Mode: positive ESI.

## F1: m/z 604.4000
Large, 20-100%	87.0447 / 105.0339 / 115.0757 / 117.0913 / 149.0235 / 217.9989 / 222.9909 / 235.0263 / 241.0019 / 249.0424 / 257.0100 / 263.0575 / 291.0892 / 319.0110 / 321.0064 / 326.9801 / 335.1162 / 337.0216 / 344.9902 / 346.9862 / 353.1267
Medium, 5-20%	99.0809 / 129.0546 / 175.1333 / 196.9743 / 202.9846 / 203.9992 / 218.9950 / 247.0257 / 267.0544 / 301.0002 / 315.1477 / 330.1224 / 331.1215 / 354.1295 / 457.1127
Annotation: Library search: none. Formula: undetermined. Fragments with one fitting formula: 117.0913 C6H13O2+, 115.0757 C6H11O2+, 99.0809 C6H11O+, 87.0447 C4H7O2+. Elutes at 2488 s.

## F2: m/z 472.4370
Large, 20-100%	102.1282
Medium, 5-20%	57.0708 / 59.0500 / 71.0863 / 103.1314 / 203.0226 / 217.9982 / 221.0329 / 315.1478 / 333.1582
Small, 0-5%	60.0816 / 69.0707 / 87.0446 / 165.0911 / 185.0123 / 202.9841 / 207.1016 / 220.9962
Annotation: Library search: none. Formula: undetermined. Fragments with one fitting formula: 102.1282 C6H16N+, 71.0863 C5H11+, 59.0500 C3H7O+. Elutes at 2488 s.

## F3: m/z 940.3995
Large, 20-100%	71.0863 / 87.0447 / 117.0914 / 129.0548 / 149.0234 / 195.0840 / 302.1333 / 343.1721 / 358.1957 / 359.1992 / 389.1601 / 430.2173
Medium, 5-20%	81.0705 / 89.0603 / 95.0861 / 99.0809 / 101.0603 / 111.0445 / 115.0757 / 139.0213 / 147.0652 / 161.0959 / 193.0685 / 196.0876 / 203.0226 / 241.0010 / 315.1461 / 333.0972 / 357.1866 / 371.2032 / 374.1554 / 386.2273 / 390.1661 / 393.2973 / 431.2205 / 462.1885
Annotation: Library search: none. Formula: undetermined. Fragments with one fitting formula: 129.0548 C6H9O3+, 117.0914 C6H13O2+, 115.0757 C6H11O2+, 111.0445 C6H7O2+, 101.0603 C5H9O2+, 99.0809 C6H11O+, 95.0861 C7H11+, 89.0603 C4H9O2+, 87.0447 C4H7O2+, 81.0705 C6H9+, 71.0863 C5H11+. Elutes at 2489 s.

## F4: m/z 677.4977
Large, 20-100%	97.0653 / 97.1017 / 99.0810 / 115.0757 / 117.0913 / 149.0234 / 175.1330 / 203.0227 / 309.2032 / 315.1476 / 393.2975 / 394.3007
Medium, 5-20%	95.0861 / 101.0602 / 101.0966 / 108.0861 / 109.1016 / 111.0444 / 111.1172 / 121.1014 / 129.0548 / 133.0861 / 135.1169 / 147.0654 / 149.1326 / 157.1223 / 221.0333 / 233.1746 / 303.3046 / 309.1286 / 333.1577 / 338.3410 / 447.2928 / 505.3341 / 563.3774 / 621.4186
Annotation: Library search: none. Formula: undetermined. Fragments with one fitting formula: 149.1326 C11H17+, 135.1169 C10H15+, 133.0861 C6H13O3+, 129.0548 C6H9O3+, 121.1014 C9H13+, 117.0913 C6H13O2+, 115.0757 C6H11O2+, 111.1172 C8H15+, 111.0444 C6H7O2+, 109.1016 C8H13+, 101.0966 C6H13O+, 101.0602 C5H9O2+, 99.0810 C6H11O+, 97.1017 C7H13+, 97.0653 C6H9O+, 95.0861 C7H11+. Elutes at 2489 s.

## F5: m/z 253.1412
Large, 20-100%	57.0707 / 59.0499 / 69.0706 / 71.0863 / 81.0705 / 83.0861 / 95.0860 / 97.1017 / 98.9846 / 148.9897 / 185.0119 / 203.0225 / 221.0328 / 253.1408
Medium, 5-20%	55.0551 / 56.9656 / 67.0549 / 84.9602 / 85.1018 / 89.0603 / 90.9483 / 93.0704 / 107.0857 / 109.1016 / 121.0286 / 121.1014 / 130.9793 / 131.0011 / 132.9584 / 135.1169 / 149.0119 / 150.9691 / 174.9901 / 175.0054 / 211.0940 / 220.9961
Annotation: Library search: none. Formula: undetermined. Fragments with one fitting formula: 109.1016 C8H13+, 97.1017 C7H13+, 95.0860 C7H11+, 89.0603 C4H9O2+, 85.1018 C6H13+, 83.0861 C6H11+, 81.0705 C6H9+, 71.0863 C5H11+, 69.0706 C5H9+, 67.0549 C5H7+, 59.0499 C3H7O+, 57.0707 C4H9+. Possible markers: 89.0603 (polyethylene glycol unit). Elutes at 2490 s.

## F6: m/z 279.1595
Large, 20-100%	149.0233 / 179.0001
Medium, 5-20%	57.0707 / 69.0706 / 71.0863 / 81.0705 / 83.0861 / 95.0860 / 97.1017 / 109.1016 / 118.9428 / 130.1592 / 136.9532 / 150.0266 / 160.9895 / 203.0227
Small, 0-5%	55.0551 / 67.0550 / 93.0704 / 95.0496 / 107.0859 / 116.1437 / 121.1014 / 123.1170 / 133.1012 / 135.1168 / 141.0005 / 147.1168 / 161.1323 / 219.0474
Annotation: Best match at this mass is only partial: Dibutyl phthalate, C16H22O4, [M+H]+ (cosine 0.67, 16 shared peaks). Formula: undetermined. Fragments with one fitting formula: 130.1592 C8H20N+, 109.1016 C8H13+, 97.1017 C7H13+, 95.0860 C7H11+, 83.0861 C6H11+, 81.0705 C6H9+, 71.0863 C5H11+, 69.0706 C5H9+, 57.0707 C4H9+. Elutes at 2491 s.

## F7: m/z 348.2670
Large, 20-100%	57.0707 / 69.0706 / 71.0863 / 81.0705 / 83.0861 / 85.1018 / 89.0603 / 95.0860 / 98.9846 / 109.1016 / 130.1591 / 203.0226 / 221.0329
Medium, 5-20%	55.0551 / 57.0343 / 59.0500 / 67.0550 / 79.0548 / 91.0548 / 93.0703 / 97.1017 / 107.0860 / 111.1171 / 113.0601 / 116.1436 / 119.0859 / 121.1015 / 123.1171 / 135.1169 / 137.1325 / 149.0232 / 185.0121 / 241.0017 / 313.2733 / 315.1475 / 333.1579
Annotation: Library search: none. Formula: undetermined. Fragments with one fitting formula: 137.1325 C10H17+, 135.1169 C10H15+, 130.1591 C8H20N+, 123.1171 C9H15+, 121.1015 C9H13+, 119.0859 C9H11+, 116.1436 C7H18N+, 113.0601 C6H9O2+, 111.1171 C8H15+, 109.1016 C8H13+, 107.0860 C8H11+, 97.1017 C7H13+, 95.0860 C7H11+, 93.0703 C7H9+, 91.0548 C7H7+, 89.0603 C4H9O2+, 85.1018 C6H13+, 83.0861 C6H11+, 81.0705 C6H9+, 79.0548 C6H7+, 71.0863 C5H11+, 69.0706 C5H9+, 67.0550 C5H7+, 59.0500 C3H7O+, 57.0707 C4H9+, 57.0343 C3H5O+. Possible markers: 89.0603 (polyethylene glycol unit). Elutes at 2491 s.

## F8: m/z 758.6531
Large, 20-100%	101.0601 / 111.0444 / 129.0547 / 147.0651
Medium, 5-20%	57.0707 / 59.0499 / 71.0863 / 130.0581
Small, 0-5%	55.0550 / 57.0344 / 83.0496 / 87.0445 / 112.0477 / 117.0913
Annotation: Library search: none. Formula: undetermined. Fragments with one fitting formula: 129.0547 C6H9O3+, 111.0444 C6H7O2+, 101.0601 C5H9O2+, 71.0863 C5H11+, 59.0499 C3H7O+, 57.0707 C4H9+. Elutes at 2493 s.

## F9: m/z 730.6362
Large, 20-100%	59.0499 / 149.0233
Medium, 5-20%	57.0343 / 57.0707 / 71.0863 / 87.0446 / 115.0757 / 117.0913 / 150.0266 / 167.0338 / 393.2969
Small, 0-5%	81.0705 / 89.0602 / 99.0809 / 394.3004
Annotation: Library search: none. Formula: undetermined. Fragments with one fitting formula: 117.0913 C6H13O2+, 115.0757 C6H11O2+, 87.0446 C4H7O2+, 71.0863 C5H11+, 59.0499 C3H7O+, 57.0707 C4H9+, 57.0343 C3H5O+. Elutes at 2494 s.

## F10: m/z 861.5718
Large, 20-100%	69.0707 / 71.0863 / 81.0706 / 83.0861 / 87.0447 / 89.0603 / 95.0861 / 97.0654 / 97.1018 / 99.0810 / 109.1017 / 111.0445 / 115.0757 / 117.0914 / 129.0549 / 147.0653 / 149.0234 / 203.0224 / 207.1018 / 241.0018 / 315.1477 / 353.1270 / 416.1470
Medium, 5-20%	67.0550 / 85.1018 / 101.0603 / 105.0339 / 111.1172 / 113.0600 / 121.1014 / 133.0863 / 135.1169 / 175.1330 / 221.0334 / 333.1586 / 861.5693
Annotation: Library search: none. Formula: undetermined. Fragments with one fitting formula: 135.1169 C10H15+, 133.0863 C6H13O3+, 129.0549 C6H9O3+, 121.1014 C9H13+, 117.0914 C6H13O2+, 115.0757 C6H11O2+, 113.0600 C6H9O2+, 111.1172 C8H15+, 111.0445 C6H7O2+, 109.1017 C8H13+, 101.0603 C5H9O2+, 99.0810 C6H11O+, 97.1018 C7H13+, 97.0654 C6H9O+, 95.0861 C7H11+, 89.0603 C4H9O2+, 87.0447 C4H7O2+, 85.1018 C6H13+, 83.0861 C6H11+, 81.0706 C6H9+, 71.0863 C5H11+, 69.0707 C5H9+, 67.0550 C5H7+. Possible markers: 89.0603 (polyethylene glycol unit). Elutes at 2495 s.

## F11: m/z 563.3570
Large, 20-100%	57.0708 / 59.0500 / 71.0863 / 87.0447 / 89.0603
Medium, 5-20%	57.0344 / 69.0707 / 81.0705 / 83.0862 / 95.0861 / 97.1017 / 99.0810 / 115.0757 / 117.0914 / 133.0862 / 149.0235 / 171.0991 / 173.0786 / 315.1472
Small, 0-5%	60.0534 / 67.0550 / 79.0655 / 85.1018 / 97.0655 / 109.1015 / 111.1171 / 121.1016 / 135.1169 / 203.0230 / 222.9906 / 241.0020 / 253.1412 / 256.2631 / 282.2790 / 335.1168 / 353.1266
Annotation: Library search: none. Formula: undetermined. Fragments with one fitting formula: 133.0862 C6H13O3+, 117.0914 C6H13O2+, 115.0757 C6H11O2+, 99.0810 C6H11O+, 97.1017 C7H13+, 95.0861 C7H11+, 89.0603 C4H9O2+, 87.0447 C4H7O2+, 83.0862 C6H11+, 81.0705 C6H9+, 71.0863 C5H11+, 69.0707 C5H9+, 59.0500 C3H7O+. Possible markers: 89.0603 (polyethylene glycol unit). Elutes at 2496 s.

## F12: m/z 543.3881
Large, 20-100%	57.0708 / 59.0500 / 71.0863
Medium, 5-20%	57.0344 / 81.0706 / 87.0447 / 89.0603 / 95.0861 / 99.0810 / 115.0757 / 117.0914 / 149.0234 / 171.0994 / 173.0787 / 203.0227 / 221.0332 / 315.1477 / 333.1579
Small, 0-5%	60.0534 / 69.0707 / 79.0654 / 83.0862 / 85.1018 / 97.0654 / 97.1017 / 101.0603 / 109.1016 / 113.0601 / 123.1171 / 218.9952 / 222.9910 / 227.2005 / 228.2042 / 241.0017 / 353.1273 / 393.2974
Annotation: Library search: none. Formula: undetermined. Fragments with one fitting formula: 117.0914 C6H13O2+, 115.0757 C6H11O2+, 99.0810 C6H11O+, 95.0861 C7H11+, 89.0603 C4H9O2+, 87.0447 C4H7O2+, 81.0706 C6H9+, 71.0863 C5H11+, 59.0500 C3H7O+. Elutes at 2496 s.

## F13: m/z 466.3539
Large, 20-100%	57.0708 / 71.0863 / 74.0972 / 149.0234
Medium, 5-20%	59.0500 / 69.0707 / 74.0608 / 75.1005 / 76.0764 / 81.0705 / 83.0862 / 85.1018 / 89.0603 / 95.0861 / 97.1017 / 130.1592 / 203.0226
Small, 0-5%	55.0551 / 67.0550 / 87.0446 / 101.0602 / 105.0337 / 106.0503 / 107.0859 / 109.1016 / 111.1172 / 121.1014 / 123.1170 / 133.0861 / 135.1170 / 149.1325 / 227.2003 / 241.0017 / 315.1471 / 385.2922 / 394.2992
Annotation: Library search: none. Formula: undetermined. Fragments with one fitting formula: 130.1592 C8H20N+, 97.1017 C7H13+, 95.0861 C7H11+, 89.0603 C4H9O2+, 85.1018 C6H13+, 83.0862 C6H11+, 81.0705 C6H9+, 76.0764 C3H10NO+, 74.0972 C4H12N+, 74.0608 C3H8NO+, 71.0863 C5H11+, 69.0707 C5H9+, 59.0500 C3H7O+. Possible markers: 89.0603 (polyethylene glycol unit). Elutes at 2496 s.

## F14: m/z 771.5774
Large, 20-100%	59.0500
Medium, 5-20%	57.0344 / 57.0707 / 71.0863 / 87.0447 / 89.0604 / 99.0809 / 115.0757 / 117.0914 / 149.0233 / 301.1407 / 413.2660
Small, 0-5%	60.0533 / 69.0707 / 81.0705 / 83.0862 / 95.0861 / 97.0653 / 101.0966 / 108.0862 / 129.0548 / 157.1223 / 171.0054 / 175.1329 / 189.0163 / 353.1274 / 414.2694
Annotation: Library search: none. Formula: undetermined. Fragments with one fitting formula: 117.0914 C6H13O2+, 115.0757 C6H11O2+, 99.0809 C6H11O+, 89.0604 C4H9O2+, 87.0447 C4H7O2+, 71.0863 C5H11+, 59.0500 C3H7O+. Elutes at 2497 s.

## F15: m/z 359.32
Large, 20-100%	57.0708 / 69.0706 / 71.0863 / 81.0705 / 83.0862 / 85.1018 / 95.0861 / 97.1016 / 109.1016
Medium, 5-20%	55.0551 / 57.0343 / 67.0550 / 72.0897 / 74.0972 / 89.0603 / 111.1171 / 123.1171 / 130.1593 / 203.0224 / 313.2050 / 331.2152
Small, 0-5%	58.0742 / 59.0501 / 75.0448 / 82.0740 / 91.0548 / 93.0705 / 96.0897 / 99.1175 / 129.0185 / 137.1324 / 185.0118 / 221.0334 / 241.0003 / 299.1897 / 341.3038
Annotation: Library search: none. Formula: undetermined. Fragments with one fitting formula: 130.1593 C8H20N+, 123.1171 C9H15+, 111.1171 C8H15+, 109.1016 C8H13+, 97.1016 C7H13+, 95.0861 C7H11+, 89.0603 C4H9O2+, 85.1018 C6H13+, 83.0862 C6H11+, 81.0705 C6H9+, 74.0972 C4H12N+, 71.0863 C5H11+, 69.0706 C5H9+, 67.0550 C5H7+, 57.0343 C3H5O+. Elutes at 2498 s.

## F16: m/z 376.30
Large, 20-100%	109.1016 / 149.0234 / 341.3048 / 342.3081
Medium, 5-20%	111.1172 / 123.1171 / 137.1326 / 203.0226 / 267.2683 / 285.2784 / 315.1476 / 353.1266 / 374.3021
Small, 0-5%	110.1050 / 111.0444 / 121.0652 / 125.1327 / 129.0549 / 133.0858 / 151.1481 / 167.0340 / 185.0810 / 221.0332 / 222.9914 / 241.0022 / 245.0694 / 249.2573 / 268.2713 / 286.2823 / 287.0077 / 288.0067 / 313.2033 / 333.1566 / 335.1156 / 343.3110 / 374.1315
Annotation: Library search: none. Formula: undetermined. Fragments with one fitting formula: 137.1326 C10H17+, 123.1171 C9H15+, 111.1172 C8H15+, 109.1016 C8H13+. Elutes at 2498 s.

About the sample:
Sample origin: Theonella swinhoei
Acquired on: Q Exactive
Preparation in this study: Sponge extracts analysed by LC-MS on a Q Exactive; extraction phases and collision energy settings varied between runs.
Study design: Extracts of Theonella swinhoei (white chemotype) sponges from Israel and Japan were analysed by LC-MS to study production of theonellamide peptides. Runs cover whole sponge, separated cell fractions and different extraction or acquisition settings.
Data set: Theonella swinhoei (white chemotype)
